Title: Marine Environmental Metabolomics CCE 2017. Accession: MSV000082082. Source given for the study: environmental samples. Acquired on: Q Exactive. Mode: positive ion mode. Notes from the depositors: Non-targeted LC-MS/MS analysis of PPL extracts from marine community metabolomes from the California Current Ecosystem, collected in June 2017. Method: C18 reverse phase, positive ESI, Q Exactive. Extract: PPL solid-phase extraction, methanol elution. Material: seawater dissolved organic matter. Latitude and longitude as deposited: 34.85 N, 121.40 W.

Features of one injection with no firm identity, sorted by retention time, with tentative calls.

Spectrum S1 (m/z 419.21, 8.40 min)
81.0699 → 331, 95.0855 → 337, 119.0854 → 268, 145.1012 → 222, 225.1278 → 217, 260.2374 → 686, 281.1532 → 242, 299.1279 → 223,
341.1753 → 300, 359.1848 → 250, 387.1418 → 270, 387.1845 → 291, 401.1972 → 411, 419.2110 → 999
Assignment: Small ions: 145.1012 C11H13+, 119.0854 C9H11+, 95.0855 C7H11+, 81.0699 C6H9+.

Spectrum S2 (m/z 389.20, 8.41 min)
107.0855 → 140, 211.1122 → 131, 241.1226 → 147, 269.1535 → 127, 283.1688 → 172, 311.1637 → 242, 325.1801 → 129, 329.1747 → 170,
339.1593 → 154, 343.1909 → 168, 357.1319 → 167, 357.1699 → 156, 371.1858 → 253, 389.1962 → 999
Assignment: Small ions: 107.0855 C8H11+.

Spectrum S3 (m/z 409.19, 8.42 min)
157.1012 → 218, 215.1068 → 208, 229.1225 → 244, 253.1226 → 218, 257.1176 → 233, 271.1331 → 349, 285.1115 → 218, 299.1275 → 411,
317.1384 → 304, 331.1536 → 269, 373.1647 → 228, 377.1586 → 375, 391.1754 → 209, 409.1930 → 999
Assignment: Reads as calcium adduct ion (CaC17H36NO5Cl+).

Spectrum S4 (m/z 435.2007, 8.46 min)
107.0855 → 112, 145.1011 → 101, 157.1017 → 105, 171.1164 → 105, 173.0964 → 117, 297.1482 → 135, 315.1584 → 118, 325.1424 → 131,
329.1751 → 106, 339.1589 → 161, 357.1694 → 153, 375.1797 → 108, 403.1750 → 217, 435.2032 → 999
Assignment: Small ions: 171.1164 C13H15+, 145.1011 C11H13+, 107.0855 C8H11+.

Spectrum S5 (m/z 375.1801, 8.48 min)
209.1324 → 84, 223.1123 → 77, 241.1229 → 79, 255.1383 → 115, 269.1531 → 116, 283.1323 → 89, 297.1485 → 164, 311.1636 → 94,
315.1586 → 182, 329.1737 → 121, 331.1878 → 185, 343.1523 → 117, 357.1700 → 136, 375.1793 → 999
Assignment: Unknown.

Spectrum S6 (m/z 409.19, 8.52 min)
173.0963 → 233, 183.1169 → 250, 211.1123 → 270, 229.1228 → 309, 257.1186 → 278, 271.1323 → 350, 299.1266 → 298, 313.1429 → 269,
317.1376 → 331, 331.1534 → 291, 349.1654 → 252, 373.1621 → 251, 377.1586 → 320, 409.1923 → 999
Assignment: Reads as calcium adduct ion (CaC17H36NO5Cl+).

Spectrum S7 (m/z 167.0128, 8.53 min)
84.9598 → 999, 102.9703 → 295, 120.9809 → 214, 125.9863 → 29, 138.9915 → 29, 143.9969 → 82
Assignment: Likely inorganic or metal-containing ion.

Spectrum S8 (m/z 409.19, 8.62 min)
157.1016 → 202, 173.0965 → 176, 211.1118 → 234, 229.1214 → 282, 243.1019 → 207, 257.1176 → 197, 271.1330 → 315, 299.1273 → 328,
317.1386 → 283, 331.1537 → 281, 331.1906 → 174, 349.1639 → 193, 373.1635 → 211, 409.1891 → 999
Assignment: Reads as calcium adduct ion (CaC17H36NO5Cl+).

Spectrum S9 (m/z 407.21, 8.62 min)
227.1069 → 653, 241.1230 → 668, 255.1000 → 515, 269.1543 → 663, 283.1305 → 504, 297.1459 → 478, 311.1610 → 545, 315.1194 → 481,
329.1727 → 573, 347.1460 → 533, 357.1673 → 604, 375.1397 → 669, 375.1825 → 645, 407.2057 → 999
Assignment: Reads as calcium adduct ion (CaC18H38NO4Cl+).

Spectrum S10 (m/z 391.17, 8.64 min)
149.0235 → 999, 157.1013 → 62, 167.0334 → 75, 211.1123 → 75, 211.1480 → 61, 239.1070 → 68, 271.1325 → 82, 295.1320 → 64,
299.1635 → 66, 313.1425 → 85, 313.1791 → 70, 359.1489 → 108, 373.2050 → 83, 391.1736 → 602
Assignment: Not annotated.

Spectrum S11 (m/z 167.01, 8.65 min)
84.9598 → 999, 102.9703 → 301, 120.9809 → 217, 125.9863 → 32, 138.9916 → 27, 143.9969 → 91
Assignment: Reads as calcium adduct ion (CaC3H8N2O2Na+).

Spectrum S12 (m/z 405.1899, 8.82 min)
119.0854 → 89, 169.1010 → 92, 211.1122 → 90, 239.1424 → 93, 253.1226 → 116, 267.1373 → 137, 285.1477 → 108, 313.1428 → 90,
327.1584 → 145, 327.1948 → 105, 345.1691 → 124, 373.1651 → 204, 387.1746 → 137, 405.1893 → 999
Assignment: Small ions: 169.1010 C13H13+, 119.0854 C9H11+.

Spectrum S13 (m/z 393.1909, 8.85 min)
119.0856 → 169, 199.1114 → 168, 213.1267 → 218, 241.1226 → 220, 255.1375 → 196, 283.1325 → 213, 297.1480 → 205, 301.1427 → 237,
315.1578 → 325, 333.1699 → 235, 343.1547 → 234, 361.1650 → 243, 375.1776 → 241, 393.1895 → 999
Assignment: Small ions: 119.0856 C9H11+.

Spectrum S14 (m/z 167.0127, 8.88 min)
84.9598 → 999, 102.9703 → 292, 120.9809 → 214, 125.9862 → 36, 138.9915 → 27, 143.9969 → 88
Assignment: Likely inorganic or metal-containing ion.

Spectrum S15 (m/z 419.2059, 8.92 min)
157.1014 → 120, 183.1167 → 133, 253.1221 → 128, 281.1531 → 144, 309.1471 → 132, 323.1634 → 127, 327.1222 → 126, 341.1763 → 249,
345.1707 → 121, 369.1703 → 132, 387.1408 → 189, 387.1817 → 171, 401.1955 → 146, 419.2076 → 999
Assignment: Unassigned.

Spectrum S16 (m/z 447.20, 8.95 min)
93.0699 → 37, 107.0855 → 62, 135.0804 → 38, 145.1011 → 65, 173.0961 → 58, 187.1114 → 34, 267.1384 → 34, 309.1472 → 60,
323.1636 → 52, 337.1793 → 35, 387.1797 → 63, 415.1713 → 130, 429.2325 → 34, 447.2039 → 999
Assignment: Small ions: 145.1011 C11H13+, 135.0804 C9H11O+, 107.0855 C8H11+, 93.0699 C7H9+.

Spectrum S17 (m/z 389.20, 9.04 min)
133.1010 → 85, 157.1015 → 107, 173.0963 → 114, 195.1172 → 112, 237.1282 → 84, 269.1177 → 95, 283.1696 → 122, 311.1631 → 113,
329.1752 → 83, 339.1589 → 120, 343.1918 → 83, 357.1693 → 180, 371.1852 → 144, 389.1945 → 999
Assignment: Small ions: 133.1010 C10H13+.

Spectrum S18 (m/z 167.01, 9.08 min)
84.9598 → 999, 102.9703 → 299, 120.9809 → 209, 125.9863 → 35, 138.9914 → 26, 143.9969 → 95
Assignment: Reads as calcium adduct ion (CaC3H8N2O2Na+).

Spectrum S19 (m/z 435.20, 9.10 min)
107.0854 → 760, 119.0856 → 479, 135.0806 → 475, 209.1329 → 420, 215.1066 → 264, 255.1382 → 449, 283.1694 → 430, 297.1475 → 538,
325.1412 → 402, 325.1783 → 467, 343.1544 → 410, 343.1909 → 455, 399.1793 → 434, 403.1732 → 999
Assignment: Small ions: 135.0806 C9H11O+, 119.0856 C9H11+, 107.0854 C8H11+.

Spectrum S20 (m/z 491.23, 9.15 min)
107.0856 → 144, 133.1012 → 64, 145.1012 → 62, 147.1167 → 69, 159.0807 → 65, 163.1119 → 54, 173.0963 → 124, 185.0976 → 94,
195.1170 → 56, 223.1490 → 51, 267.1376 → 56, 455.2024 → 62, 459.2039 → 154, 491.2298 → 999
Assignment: Small ions: 163.1119 C11H15O+, 147.1167 C11H15+, 145.1012 C11H13+, 133.1012 C10H13+, 107.0856 C8H11+.

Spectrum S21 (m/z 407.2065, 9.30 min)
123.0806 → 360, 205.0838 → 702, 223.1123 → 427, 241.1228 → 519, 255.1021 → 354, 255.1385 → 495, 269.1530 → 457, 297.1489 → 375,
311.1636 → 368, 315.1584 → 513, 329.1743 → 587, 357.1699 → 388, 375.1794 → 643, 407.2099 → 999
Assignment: Small ions: 123.0806 C8H11O+.

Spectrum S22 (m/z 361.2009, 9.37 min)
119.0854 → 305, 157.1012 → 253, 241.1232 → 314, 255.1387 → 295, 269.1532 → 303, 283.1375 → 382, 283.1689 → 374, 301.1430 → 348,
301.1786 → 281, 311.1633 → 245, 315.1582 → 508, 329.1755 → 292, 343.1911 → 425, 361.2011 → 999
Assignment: Small ions: 119.0854 C9H11+.

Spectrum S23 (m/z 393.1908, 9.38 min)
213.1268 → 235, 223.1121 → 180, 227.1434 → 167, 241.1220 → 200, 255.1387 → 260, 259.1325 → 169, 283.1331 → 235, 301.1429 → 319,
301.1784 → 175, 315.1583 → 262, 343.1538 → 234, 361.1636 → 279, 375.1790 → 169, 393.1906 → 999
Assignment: Unassigned.

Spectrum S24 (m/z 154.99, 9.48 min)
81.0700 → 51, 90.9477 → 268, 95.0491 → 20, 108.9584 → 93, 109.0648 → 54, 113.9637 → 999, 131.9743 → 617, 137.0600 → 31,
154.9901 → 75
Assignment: Reads as iron adduct ion (FeC4H7N2O+).

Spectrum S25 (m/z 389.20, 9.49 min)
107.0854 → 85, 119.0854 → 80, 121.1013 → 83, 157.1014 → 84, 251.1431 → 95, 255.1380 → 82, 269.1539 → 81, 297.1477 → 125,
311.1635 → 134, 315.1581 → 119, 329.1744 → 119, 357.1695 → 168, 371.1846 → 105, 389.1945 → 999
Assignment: Small ions: 121.1013 C9H13+, 119.0854 C9H11+, 107.0854 C8H11+.

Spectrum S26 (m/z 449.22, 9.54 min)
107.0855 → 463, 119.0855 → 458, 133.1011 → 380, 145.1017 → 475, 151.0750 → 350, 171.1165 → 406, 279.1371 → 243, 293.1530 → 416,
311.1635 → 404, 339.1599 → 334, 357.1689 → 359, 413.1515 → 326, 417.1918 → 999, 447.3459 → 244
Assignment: Small ions: 171.1165 C13H15+, 145.1017 C11H13+, 133.1011 C10H13+, 119.0855 C9H11+, 107.0855 C8H11+.

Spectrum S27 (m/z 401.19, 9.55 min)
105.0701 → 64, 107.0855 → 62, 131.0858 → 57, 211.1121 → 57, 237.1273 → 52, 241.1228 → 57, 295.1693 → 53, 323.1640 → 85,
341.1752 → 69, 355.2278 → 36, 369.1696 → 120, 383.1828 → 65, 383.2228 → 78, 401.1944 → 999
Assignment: Small ions: 131.0858 C10H11+, 107.0855 C8H11+, 105.0701 C8H9+.

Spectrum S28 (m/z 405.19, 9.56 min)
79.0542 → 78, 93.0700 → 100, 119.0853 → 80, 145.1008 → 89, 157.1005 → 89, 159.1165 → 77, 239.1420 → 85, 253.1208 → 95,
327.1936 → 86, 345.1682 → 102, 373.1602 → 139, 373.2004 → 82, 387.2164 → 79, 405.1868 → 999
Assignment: Small ions: 159.1165 C12H15+, 145.1008 C11H13+, 119.0853 C9H11+, 93.0700 C7H9+, 79.0542 C6H7+.

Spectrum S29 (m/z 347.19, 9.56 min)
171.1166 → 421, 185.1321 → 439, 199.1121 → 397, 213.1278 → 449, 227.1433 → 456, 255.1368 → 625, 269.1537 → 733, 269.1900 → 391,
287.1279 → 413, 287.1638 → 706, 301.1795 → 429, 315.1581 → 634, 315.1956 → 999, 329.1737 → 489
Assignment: Reads as calcium adduct ion (CaC16H34NO2Cl+).
